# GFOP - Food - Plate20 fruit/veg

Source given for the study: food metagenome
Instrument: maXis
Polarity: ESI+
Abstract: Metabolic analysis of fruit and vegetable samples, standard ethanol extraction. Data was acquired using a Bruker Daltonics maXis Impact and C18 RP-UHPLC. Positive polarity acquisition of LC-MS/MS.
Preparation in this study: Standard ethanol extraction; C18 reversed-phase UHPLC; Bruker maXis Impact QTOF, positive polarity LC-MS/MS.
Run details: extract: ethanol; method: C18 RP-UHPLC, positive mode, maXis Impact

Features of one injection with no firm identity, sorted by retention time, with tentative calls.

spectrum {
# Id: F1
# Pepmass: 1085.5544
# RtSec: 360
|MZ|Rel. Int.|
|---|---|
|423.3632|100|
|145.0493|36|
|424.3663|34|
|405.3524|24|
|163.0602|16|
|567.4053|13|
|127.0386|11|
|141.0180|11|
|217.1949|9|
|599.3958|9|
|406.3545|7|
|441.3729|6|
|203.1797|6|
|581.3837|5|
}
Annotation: [M+H]+ of C54H84O22; probably CC1=C(O)C(=O)CC(OC2CC(C)(C)CC3C4=CCC5C6(C)CCC(OC7OC(C(=O)O)C(O)C(O)C7OC7OC(CO)C(O)C(O)C7OC7OC(CO)C(O)C(O)C7O)C(C)(CO)C6CCC5(C)C4(C)CCC23C)O1 or a near isomer.
Peak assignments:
127.0386 C6H7O3+
141.0180 C6H5O4+
145.0493 C6H9O4+
163.0602 C6H11O5+
203.1797 C15H23+
217.1949 C16H25+
405.3524 C30H45+
423.3632 C30H47O+
441.3729 C30H49O2+
599.3958 C36H55O7+
Structure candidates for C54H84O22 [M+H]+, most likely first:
CC1=C(O)C(=O)CC(OC2CC(C)(C)CC3C4=CCC5C6(C)CCC(OC7OC(C(=O)O)C(O)C(O)C7OC7OC(CO)C(O)C(O)C7OC7OC(CO)C(O)C(O)C7O)C(C)(CO)C6CCC5(C)C4(C)CCC23C)O1, p=70%
CC1=C(O)C(=O)CC(OC23CCC(C)(C)CC2C2=CCC4C5(C)CCC(OC6OC(C(=O)O)C(O)C(O)C6OC6OC(CO)C(O)C(O)C6OC6OC(CO)C(O)C(O)C6O)C(C)(CO)C5CCC4(C)C2(C)CC3C)O1, p=7%
other, p=23%

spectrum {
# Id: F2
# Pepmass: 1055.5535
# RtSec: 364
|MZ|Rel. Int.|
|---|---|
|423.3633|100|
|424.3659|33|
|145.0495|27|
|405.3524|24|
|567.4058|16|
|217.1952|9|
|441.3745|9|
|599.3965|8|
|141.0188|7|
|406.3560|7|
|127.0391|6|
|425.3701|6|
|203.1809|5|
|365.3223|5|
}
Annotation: By mass alone: 141.0188 C6H5O4+, 127.0391 C6H7O3+. Formula: undetermined. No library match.

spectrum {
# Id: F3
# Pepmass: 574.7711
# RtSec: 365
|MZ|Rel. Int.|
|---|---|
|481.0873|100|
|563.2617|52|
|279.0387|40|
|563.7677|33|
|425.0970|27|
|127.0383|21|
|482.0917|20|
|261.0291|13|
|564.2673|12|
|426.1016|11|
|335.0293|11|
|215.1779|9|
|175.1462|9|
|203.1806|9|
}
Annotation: Formula: undetermined. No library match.

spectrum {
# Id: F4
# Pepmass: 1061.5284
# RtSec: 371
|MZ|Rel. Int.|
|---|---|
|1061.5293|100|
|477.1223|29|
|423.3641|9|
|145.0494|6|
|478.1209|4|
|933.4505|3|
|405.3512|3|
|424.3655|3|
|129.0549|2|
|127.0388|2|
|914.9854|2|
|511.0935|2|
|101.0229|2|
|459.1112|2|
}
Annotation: [M+Na]+ of C53H82O20; a weak lead is 3-Rha(1-2)Ara(1-2)GluA-22-DDMP Soyasaponenol B (NMR), CC1=C(O)C(=O)CC(OC2CC(C)(C)CC3C4=CCC5C6(C)CCC(OC7OC(C(=O)O)C(O)C(O)C7OC7OCC(O)C(O)C7OC7OC(C)C(O)C(O)C7O)C(C)(CO)C6CCC5(C)C4(C)CCC23C)O1 or something close to it. Likely class: Organooxygen compounds.
Peak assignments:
101.0229 C4H5O3+
127.0388 C6H7O3+
129.0549 C6H9O3+
145.0494 C6H9O4+
405.3512 C30H45+
478.1209 C33H18O4+•
933.4505 C48H69O18+
1061.5293 C53H82NaO20+ precursor
Structure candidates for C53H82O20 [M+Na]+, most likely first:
3-Rha(1-2)Ara(1-2)GluA-22-DDMP Soyasaponenol B (NMR), CC1=C(O)C(=O)CC(OC2CC(C)(C)CC3C4=CCC5C6(C)CCC(OC7OC(C(=O)O)C(O)C(O)C7OC7OCC(O)C(O)C7OC7OC(C)C(O)C(O)C7O)C(C)(CO)C6CCC5(C)C4(C)CCC23C)O1, p=40%
other, p=60%

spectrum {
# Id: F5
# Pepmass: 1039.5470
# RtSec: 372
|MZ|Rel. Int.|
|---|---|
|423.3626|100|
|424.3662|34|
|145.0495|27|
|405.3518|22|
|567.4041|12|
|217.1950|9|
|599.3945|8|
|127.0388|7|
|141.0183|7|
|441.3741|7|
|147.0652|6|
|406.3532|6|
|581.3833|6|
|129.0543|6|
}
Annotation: [M+H]+ of C53H82O20; probably 3-Rha(1-2)Ara(1-2)GluA-22-DDMP Soyasaponenol B (NMR), CC1=C(O)C(=O)CC(OC2CC(C)(C)CC3C4=CCC5C6(C)CCC(OC7OC(C(=O)O)C(O)C(O)C7OC7OCC(O)C(O)C7OC7OC(C)C(O)C(O)C7O)C(C)(CO)C6CCC5(C)C4(C)CCC23C)O1 or a near isomer.
Peak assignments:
127.0388 C6H7O3+
129.0543 C6H9O3+
141.0183 C6H5O4+
145.0495 C6H9O4+
147.0652 C6H11O4+
217.1950 C16H25+
405.3518 C30H45+
423.3626 C30H47O+
441.3741 C30H49O2+
581.3833 C36H53O6+
599.3945 C36H55O7+
Structure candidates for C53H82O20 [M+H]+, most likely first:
3-Rha(1-2)Ara(1-2)GluA-22-DDMP Soyasaponenol B (NMR), CC1=C(O)C(=O)CC(OC2CC(C)(C)CC3C4=CCC5C6(C)CCC(OC7OC(C(=O)O)C(O)C(O)C7OC7OCC(O)C(O)C7OC7OC(C)C(O)C(O)C7O)C(C)(CO)C6CCC5(C)C4(C)CCC23C)O1, p=80%
other, p=20%

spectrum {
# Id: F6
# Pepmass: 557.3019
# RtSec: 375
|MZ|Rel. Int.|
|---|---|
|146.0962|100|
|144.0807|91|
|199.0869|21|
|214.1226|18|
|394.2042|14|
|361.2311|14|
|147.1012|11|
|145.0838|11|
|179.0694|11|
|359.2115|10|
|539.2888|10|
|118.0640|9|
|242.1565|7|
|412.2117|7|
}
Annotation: C34H41N2O5+; most likely C34H40N2O5 as [M+H]+. No structure assigned.
Peak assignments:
144.0807 C10H10N+
146.0962 C10H12N+
179.0694 C10H11O3+
199.0869 C12H11N2O+
214.1226 C14H16NO+
359.2115 C24H27N2O+
394.2042 C27H26N2O+•
412.2117 C24H30NO5+
539.2888 C34H39N2O4+ loss of H2O
Structure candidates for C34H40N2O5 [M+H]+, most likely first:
Chaetoglobosin K, CCC1C2C(C(C)c3c[nH]c4ccccc34)N=C(O)C23C(=O)C=CC(=O)C(O)C(C)=CC(C)CC=CC3C2OC12C, p=20%
CCC1C2C(C(C)c3c[nH]c4ccccc34)NC(=O)C23C(=O)CC2C(=O)C(O)=C(C)C2C(C)CC=CC3C2OC12C, p=13%
CCC1C(C)=C(O)C2C=CCC(C)C=C(C)C(O)C(=O)C=CC(=O)C23C(=O)NC(C(C)c2c[nH]c4ccccc24)C13, p=11%
other, p=56%

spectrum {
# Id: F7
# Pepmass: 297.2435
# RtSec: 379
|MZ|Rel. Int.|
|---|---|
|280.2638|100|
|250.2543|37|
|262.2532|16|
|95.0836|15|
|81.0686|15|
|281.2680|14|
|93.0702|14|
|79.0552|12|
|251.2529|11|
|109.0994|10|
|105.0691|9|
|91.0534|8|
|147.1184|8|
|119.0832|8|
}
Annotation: By mass alone: 93.0702 C7H9+. Formula: undetermined. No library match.

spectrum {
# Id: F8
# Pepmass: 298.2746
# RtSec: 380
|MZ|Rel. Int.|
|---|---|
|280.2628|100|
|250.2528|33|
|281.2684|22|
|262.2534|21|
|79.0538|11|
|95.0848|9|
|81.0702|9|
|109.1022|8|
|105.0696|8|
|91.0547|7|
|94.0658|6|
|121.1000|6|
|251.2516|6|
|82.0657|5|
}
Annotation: C18H36NO2+; most likely C18H35NO2 as [M+H]+. No structure assigned.
Peak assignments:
79.0538 C6H7+
81.0702 C6H9+
82.0657 C5H8N+
91.0547 C7H7+
94.0658 C6H8N+
95.0848 C7H11+
105.0696 C8H9+
250.2528 C17H32N+ loss of CH4O2
262.2534 C18H32N+ loss of 2 H2O
280.2628 C18H34NO+ loss of H2O

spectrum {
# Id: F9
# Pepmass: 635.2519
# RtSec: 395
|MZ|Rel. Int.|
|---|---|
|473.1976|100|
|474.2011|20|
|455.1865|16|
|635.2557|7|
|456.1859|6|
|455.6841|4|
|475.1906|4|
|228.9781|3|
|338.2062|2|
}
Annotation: Losses from the precursor: C6H10O5 to 473.1976, C6H12O6 to 455.1865. Formula: undetermined. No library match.

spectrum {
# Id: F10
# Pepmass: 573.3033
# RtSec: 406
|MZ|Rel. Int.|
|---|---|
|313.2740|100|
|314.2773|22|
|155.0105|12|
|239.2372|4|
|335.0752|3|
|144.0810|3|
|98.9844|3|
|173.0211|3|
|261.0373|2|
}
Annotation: Probably LPI 16:0, C25H49O12P, as [M+H]+.
Peak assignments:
155.0105 C3H8O5P+
313.2740 C19H37O3+

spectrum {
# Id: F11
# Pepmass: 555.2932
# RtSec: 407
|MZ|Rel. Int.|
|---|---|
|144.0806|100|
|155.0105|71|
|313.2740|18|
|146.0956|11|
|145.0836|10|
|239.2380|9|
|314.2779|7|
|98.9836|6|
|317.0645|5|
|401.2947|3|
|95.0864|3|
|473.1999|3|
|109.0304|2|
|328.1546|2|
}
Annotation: Best ion formula, uncertain: C25H48O11P+. This scan alone may not settle the call. Some main peaks are unassigned, so the spectrum may be mixed.

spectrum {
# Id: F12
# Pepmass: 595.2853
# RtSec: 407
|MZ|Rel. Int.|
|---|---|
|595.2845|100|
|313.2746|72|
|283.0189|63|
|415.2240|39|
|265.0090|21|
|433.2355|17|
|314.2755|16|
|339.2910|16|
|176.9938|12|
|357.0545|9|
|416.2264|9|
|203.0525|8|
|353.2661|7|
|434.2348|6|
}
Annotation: Probably LPI 16:0, C25H49O12P, as [M+Na]+.
Peak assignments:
203.0525 C6H12NaO6+
265.0090 C6H11NaO8P+
283.0189 C6H13NaO9P+
313.2746 C19H37O3+
353.2661 C19H38NaO4+
357.0545 C9H19NaO11P+
433.2355 C21H38O7P+
595.2845 C25H49NaO12P+ precursor

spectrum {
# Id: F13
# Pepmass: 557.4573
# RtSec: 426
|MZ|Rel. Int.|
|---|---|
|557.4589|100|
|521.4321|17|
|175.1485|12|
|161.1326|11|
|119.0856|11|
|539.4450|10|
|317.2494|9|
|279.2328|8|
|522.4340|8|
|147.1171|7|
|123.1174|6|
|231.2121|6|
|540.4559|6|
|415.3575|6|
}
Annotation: Best ion formula, uncertain: C36H61O4+.
Peak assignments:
119.0856 C9H11+
123.1174 C9H15+
147.1171 C11H15+
161.1326 C12H17+
175.1485 C13H19+
279.2328 C18H31O2+
415.3575 C28H47O2+
539.4450 C36H59O3+ loss of H2O
540.4559 C36H60O3+•
557.4589 C36H61O4+ precursor

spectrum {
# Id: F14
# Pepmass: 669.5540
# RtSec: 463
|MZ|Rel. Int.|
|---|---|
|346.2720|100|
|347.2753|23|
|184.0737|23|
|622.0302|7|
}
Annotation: Best ion formula, uncertain: C40H74N2NaO4+.
Peak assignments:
184.0737 C10H11NNaO+
346.2720 C20H37NNaO2+

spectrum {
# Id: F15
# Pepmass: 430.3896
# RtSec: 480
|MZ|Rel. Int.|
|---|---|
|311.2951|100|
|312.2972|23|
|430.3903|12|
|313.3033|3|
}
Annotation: [M]+ of C25H52NO4; a weak lead is bis(2-hydroxyethyl)-methyl-(2-octadecanoyloxyethyl)azanium, CCCCCCCCCCCCCCCCCC(=O)OCC[N+](C)(CCO)CCO or something close to it.
Peak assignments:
311.2951 C20H39O2+
430.3903 C25H52NO4+ precursor
Structure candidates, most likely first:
bis(2-hydroxyethyl)-methyl-(2-octadecanoyloxyethyl)azanium, CCCCCCCCCCCCCCCCCC(=O)OCC[N+](C)(CCO)CCO as [M]+, p=62%
2-(2-prop-2-enoxyethoxy)ethyl octadecanoate, C=CCOCCOCCOC(=O)CCCCCCCCCCCCCCCCC as [M+NH4]+, p=4%
2-[2-[2-(methylamino)ethoxy]ethoxy]ethyl octadecanoate, CCCCCCCCCCCCCCCCCC(=O)OCCOCCOCCNC as [M+H]+, p=3%
other, p=31%

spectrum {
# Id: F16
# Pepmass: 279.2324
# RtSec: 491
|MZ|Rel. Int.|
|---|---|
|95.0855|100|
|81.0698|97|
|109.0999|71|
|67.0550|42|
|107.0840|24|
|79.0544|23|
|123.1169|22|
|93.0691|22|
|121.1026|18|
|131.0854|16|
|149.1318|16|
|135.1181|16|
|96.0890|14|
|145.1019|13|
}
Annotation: Probably FA 18:3, C18H30O2, as [M+H]+.
Peak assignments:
67.0550 C5H7+
79.0544 C6H7+
81.0698 C6H9+
93.0691 C7H9+
95.0855 C7H11+
123.1169 C9H15+
131.0854 C10H11+
145.1019 C11H13+
149.1318 C11H17+

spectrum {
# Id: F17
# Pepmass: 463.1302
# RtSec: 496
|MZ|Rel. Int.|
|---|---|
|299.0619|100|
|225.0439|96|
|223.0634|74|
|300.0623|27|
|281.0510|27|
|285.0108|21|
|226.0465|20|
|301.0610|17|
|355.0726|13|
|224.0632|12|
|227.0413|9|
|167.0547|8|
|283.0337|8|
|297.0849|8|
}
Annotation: Formula: undetermined. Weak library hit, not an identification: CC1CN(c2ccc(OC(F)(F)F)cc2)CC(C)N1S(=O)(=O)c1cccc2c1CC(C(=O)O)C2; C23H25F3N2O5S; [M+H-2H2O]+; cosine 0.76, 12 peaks.

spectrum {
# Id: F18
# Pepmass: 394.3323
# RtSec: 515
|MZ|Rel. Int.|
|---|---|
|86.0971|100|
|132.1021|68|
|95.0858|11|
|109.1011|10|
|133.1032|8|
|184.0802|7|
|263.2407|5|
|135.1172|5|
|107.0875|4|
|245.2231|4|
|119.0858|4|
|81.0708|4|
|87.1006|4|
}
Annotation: A weak lead: FA 18:2 amide of leucine, C24H43NO3, [M+H]+.
Peak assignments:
81.0708 C6H9+
86.0971 C5H12N+
95.0858 C7H11+
109.1011 C8H13+
119.0858 C9H11+
132.1021 C6H14NO2+
135.1172 C10H15+

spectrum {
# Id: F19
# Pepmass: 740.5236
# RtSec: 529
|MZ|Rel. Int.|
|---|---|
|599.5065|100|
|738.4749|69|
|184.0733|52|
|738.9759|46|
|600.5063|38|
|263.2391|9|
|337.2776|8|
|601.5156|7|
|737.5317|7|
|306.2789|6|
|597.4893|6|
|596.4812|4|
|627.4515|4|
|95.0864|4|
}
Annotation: The ion is C41H75NO8P+.

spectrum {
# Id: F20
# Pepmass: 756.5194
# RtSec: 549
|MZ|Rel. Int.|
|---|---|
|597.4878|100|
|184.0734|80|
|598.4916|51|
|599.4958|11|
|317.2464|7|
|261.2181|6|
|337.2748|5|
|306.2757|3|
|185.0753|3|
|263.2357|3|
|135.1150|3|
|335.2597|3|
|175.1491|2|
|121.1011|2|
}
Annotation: A weak lead: PE 36:4;O, C41H74NO9P, [M+H]+.
Peak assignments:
184.0734 C5H15NO4P+
317.2464 C21H33O2+
337.2748 C21H37O3+

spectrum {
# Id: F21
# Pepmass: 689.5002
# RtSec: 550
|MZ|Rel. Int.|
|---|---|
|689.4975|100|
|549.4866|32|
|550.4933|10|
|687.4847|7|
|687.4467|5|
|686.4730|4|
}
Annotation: Tentative formulas, best first: C41H69O8+ 0.57. If right, neutral C41H68O8, [M+H]+. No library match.

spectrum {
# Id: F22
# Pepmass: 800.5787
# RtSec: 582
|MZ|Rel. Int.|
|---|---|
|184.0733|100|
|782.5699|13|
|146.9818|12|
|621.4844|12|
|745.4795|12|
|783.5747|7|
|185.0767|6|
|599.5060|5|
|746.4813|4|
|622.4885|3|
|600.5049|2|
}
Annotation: A weak lead: PC 36:3;O, C44H82NO9P, [M+H]+.
Peak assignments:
184.0733 C5H15NO4P+
621.4844 C34H70O7P+
782.5699 C44H81NO8P+ loss of H2O

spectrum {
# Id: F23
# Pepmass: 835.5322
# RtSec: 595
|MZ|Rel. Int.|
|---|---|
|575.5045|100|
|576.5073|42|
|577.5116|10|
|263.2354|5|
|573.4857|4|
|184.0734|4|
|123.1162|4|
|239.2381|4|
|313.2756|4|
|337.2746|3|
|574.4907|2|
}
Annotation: A weak lead: PI 34:2, C43H79O13P, [M+H]+.
Peak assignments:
573.4857 C37H65O4+
575.5045 C37H67O4+

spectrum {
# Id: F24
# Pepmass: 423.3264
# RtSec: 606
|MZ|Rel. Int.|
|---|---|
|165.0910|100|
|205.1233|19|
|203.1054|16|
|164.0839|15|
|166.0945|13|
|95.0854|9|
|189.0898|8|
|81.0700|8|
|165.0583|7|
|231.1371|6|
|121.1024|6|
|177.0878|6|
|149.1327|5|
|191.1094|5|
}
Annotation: Best ion formula, uncertain: C29H43O2+.
Peak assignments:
81.0700 C6H9+
95.0854 C7H11+
149.1327 C11H17+
164.0839 C10H12O2+•
165.0910 C10H13O2+
231.1371 C15H19O2+
Structure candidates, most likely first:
Vatiquinone, CC(C)=CCCC(C)=CCCC(C)=CCCC(C)(O)CCC1=C(C)C(=O)C(C)=C(C)C1=O as [M+H-H2O]+, p=7%
CC(C=CC1C(C)CCCC1(C)C)=CC=CC1(C)CCc2c(C)c(O)c(C)c(C)c2O1 as [M+H]+, p=6%
CC(C)=CCCC(C)=CCCC(C)=CC=CC1(C)CCc2c(C)c(O)c(C)c(C)c2O1 as [M+H]+ (in silico), p=4%
other, p=83%

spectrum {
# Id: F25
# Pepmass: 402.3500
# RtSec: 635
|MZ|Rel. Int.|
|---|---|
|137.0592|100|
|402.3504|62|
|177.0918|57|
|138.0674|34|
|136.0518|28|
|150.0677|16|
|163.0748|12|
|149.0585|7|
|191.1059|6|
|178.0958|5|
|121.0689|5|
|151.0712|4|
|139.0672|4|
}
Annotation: Tentative formulas, best first: C23H49NO2P+ 0.15. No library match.

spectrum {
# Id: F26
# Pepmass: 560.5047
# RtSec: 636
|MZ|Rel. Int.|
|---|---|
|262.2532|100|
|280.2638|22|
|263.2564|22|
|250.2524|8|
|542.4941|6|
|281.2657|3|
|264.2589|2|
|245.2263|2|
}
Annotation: A weak lead: Cer 36:4;O2, C36H65NO3, [M+H]+.
Peak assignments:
250.2524 C17H32N+
262.2532 C18H32N+
280.2638 C18H34NO+
542.4941 C36H64NO2+ loss of H2O

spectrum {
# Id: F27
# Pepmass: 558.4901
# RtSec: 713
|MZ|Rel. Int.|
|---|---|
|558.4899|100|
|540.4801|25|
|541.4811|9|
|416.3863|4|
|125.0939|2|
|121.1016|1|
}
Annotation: Losses from the precursor: H2O to 540.4801. By mass alone: 121.1016 C9H13+. Formula: undetermined. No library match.

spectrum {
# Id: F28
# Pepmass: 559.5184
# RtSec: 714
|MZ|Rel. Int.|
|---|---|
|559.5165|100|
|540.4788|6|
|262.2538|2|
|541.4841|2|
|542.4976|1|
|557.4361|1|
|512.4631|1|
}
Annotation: The ion is C34H68N2NaO2+. Another ion of the same compound would help confirm this.

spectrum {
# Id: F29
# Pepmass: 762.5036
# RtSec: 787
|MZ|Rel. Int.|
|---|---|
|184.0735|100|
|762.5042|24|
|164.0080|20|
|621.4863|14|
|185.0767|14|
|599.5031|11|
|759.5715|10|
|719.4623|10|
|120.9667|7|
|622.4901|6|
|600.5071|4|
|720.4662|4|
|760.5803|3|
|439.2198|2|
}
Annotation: Best ion formula, uncertain: C41H74NNaO8P+. Likely class: Glycerophospholipids.
Peak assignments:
164.0080 C2H8NNaO4P+
719.4623 C39H69NaO8P+ loss of C2H5N
762.5042 C41H74NNaO8P+ precursor

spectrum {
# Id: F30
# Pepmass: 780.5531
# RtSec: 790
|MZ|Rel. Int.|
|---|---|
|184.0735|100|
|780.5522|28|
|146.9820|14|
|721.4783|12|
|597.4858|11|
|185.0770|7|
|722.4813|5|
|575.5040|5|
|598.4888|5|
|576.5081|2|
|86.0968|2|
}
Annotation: Best ion formula, uncertain: C42H80NNaO8P+.
Peak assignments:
146.9820 C2H5NaO4P+
575.5040 C37H67O4+
721.4783 C39H71NaO8P+ loss of C3H9N
780.5522 C42H80NNaO8P+ precursor

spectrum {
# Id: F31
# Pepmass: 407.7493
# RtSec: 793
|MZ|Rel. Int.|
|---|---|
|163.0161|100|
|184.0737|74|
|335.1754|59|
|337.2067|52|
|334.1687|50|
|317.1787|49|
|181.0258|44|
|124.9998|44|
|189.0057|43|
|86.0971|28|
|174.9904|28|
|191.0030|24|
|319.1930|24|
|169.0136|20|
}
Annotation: By mass alone: 86.0971 C5H12N+. Formula: undetermined. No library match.
